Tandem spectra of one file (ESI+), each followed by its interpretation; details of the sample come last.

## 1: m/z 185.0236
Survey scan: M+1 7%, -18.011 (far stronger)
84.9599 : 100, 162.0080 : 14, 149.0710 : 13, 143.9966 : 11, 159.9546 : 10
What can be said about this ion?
Probably not a sample metabolite as such: calcium adduct ion, CaC5H9N2O3+. This scan alone may not settle the call. Estimated probability 0.91. RT = 611 s Energy setting: 30.

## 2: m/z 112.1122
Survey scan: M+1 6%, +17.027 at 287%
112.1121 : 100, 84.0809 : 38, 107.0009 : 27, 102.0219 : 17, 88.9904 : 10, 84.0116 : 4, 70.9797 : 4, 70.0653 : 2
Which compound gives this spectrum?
Ion formula C7H14N+; adduct and structure open. This scan alone may not settle the call. RT = 606 s Energy setting: 30.

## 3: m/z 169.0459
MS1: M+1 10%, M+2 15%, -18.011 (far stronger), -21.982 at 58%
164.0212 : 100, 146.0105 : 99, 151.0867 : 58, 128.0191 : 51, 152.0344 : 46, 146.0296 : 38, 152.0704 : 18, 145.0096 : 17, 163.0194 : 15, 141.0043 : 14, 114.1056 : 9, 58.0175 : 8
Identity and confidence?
No confident match or formula. RT = 605 s Energy setting: 30.

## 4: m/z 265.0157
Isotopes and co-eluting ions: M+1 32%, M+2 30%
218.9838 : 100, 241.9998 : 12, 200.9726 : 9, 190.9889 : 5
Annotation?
Likely metal adduct ion. Estimated probability 0.66. RT = 605 s Energy setting: 30.

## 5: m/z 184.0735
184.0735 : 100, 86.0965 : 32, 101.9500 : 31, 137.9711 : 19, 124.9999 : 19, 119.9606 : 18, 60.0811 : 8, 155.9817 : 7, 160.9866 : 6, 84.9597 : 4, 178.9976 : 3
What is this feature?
Phosphocholine, C[N+](C)(C)CCOP(=O)([O-])O; C5H15NO4P, [M]+. No standard was run. RT = 609 s Energy setting: 30.

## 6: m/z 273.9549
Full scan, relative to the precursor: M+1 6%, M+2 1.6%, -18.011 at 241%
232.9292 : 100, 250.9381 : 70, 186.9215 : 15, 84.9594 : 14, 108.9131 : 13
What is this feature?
Likely inorganic or metal-containing ion. Estimated probability 0.80. RT = 610 s Energy setting: 30.

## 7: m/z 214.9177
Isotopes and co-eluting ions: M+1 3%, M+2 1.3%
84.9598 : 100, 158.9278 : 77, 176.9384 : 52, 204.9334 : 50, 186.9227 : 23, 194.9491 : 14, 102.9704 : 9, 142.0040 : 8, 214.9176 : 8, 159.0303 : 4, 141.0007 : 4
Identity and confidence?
Likely inorganic or metal-containing ion. Estimated probability 0.80. RT = 613 s Energy setting: 30.

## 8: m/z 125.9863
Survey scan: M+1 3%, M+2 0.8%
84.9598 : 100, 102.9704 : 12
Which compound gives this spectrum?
Probably not a sample metabolite as such: calcium adduct ion, CaC3H4NO2+. Estimated probability 0.65. RT = 609 s Energy setting: 30.

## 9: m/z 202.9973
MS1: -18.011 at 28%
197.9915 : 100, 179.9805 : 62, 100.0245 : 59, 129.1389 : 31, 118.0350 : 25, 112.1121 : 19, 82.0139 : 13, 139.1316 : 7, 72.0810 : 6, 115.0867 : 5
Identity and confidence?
Not annotated. RT = 607 s Energy setting: 30.

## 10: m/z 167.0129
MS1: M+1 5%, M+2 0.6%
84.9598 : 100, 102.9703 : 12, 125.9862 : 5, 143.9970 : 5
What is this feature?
Likely inorganic or metal-containing ion. Estimated probability 0.80. RT = 610 s Energy setting: 30.

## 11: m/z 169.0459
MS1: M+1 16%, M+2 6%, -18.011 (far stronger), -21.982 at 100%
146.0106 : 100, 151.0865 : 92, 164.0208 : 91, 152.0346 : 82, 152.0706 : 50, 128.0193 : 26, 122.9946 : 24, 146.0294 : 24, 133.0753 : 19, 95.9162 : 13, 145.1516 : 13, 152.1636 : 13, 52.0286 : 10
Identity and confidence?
No confident match or formula. RT = 608 s Energy setting: 30.

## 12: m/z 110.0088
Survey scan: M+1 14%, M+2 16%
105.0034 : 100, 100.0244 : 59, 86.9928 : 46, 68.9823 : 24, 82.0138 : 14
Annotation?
Probably not a sample metabolite as such: magnesium adduct ion, MgC3H4NO2+. Estimated probability 0.97. RT = 608 s Energy setting: 30.

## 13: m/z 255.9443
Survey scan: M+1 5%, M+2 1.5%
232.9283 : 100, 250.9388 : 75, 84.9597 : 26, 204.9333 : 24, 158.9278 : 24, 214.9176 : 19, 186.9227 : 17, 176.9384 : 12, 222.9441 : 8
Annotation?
Likely inorganic or metal-containing ion. Estimated probability 0.80. RT = 613 s Energy setting: 30.

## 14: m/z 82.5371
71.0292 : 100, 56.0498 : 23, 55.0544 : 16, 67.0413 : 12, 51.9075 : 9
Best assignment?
Unknown. RT = 606 s Energy setting: 30.

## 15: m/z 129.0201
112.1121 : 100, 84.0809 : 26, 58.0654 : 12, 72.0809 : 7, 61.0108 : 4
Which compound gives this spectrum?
Unassigned. The spectrum may be mixed. RT = 605 s Energy setting: 30.

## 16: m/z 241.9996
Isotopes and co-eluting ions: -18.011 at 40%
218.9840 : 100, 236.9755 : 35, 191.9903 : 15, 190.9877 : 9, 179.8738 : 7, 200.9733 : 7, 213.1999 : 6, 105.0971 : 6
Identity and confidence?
Likely inorganic or metal-containing ion. Estimated probability 0.80. RT = 605 s Energy setting: 30.

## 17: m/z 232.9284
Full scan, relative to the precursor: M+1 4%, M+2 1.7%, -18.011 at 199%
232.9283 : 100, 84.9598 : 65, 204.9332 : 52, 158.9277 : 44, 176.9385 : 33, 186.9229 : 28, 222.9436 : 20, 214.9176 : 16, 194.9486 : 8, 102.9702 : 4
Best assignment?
Likely inorganic or metal-containing ion. Estimated probability 0.80. RT = 614 s Energy setting: 30.

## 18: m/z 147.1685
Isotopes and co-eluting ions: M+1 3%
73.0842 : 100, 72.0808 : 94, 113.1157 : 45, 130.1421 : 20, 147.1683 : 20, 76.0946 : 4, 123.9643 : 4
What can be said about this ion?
Ion formula C7H20N3+; adduct and structure open. What was isolated is the M+1 isotope of that ion. RT = 606 s Energy setting: 30.

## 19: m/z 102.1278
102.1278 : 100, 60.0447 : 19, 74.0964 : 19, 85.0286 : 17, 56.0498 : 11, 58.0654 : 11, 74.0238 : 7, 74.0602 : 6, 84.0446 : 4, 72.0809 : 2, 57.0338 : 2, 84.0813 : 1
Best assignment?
Ion formula C6H16N+; adduct and structure open. The spectrum may be mixed. RT = 608 s Energy setting: 30.

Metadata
Source: Arabidopsis thaliana
MS platform: Thermo Q Exactive HF hybrid Orbitrap
Material: plant tissue
Method: HILIC amide, positive mode
Title: Arabidopsis Nit1 knockout metabolomics
Repository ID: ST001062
